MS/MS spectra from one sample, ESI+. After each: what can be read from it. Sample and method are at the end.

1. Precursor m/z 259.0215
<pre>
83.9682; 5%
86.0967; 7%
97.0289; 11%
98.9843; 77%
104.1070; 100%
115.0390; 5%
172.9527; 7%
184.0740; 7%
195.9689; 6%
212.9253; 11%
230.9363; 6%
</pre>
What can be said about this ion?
C6H12O9P+; most likely C6H11O9P as [M+H]+. No structure assigned. Some main peaks are unassigned, so the spectrum may be mixed. Observed at 27 s.

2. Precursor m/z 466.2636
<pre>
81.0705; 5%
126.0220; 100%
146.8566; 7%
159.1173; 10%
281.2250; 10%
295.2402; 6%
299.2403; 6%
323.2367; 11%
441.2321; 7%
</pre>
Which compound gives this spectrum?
Composition C25H40NO5S+; not identified further. Likely class: Steroids and steroid derivatives. A better scan would help confirm this. Estimated probability 0.92. Observed at 206 s.
Peaks: 81.0705: C6H9+; 126.0220: C2H8NO3S+; 159.1173: C12H15+; 299.2403: C18H35OS+; 323.2367: C23H31O+

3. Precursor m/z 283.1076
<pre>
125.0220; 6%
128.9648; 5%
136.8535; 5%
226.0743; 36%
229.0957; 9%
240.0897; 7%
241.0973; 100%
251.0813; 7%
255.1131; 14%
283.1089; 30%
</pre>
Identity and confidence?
Tentative composition C16H15N2O3+. This spectrum alone may not be enough to confirm it. Estimated probability 0.79. Observed at 244 s.
Peaks: 226.0743: C13H10N2O2+•; 241.0973: C14H13N2O2+ (C2H2O lost); 251.0813: C15H11N2O2+ (CH4O lost); 255.1131: C15H15N2O2+ (CO lost); 283.1089: C16H15N2O3+ (precursor)

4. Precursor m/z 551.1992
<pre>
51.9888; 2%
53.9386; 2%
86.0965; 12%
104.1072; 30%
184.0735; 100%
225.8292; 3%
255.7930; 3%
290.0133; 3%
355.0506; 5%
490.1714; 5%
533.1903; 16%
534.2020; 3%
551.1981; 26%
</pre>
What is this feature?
Neutral losses: H2O to 533.1903. By mass alone: 104.1072 C5H14NO+, 86.0965 C5H12N+. Tentative formulas, best first: C24H31N4O11+ (72% of fragment height). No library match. Observed at 257 s.

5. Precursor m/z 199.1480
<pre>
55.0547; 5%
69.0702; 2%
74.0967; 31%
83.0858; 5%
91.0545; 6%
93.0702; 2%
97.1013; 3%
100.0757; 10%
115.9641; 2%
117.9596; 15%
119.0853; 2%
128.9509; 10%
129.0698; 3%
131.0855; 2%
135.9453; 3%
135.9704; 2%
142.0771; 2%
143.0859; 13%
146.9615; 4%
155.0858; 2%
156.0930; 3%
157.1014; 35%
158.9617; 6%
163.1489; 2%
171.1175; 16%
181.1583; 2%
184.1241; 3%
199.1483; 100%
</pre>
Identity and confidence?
Tentative composition C15H19+. Estimated probability 0.64. Observed at 258 s.
Peaks: 55.0547: C4H7+; 69.0702: C5H9+; 83.0858: C6H11+; 91.0545: C7H7+; 93.0702: C7H9+; 97.1013: C7H13+; 119.0853: C9H11+ (C6H8 lost); 129.0698: C10H9+ (C5H10 lost); 131.0855: C10H11+ (C5H8 lost); 143.0859: C11H11+ (C4H8 lost); 155.0858: C12H11+ (C3H8 lost); 157.1014: C12H13+ (C3H6 lost); 171.1175: C13H15+ (C2H4 lost); 199.1483: C15H19+ (precursor)

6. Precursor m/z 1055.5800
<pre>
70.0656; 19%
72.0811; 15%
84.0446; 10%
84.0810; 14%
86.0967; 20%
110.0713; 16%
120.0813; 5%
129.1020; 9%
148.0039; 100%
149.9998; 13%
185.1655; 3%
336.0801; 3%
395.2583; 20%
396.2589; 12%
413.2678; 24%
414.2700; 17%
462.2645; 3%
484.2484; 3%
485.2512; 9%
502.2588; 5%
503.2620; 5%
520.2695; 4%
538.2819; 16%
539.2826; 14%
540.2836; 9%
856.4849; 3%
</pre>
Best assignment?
By mass alone: 110.0713 C5H8N3+, 86.0967 C5H12N+, 84.0810 C5H10N+, 84.0446 C4H6NO+, 72.0811 C4H10N+, 70.0656 C4H8N+. No confident formula. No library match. Observed at 259 s.

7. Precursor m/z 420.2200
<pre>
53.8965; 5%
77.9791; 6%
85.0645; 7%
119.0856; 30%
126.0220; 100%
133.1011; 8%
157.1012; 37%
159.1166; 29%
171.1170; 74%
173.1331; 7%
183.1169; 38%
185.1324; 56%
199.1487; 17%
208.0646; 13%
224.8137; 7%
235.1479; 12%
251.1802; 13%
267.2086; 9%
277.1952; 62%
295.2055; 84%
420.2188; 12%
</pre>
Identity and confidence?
Tentative formulas, best first: C23H34NO4S+ (90% of fragment height); C26H31ClN3+ (87% of fragment height). If right, neutral C23H33NO4S, [M+H]+. Assuming C23H34NO4S+: assigned ions: 295.2055 C21H27O+, 277.1952 C21H25+, 251.1802 C19H23+, 235.1479 C18H19+, 208.0646 C7H14NO4S+, 199.1487 C15H19+, 185.1324 C14H17+, 183.1169 C14H15+, 173.1331 C13H17+, 171.1170 C13H15+, 159.1166 C12H15+, 157.1012 C12H13+, 133.1011 C10H13+, 126.0220 C2H8NO3S+, 119.0856 C9H11+, 85.0645 C5H9O+. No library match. Observed at 259 s.

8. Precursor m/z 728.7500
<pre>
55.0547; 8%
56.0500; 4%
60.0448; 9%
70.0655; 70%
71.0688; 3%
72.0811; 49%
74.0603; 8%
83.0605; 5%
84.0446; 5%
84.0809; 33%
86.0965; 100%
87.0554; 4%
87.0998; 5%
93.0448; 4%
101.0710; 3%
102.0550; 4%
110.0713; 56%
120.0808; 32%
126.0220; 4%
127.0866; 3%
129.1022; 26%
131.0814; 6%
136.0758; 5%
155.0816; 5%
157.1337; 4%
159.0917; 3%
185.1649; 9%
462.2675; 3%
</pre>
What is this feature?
By mass alone: 155.0816 C7H11N2O2+, 136.0758 C8H10NO+, 131.0814 C5H11N2O2+, 129.1022 C6H13N2O+, 120.0808 C8H10N+, 110.0713 C5H8N3+, 86.0965 C5H12N+, 84.0809 C5H10N+, 74.0603 C3H8NO+, 72.0811 C4H10N+, 70.0655 C4H8N+, 60.0448 C2H6NO+, 55.0547 C4H7+. No confident formula. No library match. Observed at 260 s.

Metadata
Sample origin: Mus musculus
Mass spectrometer: Q Exactive
Preparation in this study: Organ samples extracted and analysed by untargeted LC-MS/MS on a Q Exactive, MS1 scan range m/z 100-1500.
This injection: sex: female; material: blood
Dataset: ABX 3D Mouse Plates 22-28
